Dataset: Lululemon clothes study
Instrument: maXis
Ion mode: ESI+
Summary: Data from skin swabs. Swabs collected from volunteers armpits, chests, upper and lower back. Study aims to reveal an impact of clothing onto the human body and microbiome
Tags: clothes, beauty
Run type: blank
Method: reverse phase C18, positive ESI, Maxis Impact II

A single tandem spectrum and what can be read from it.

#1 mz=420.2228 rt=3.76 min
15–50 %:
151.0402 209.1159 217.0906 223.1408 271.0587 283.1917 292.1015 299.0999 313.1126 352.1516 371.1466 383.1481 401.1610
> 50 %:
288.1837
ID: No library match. Ranked ion formulas (unconfirmed): C19H34NO9+ 0.24. Precursor loses C5H8O4 to 288.1837.
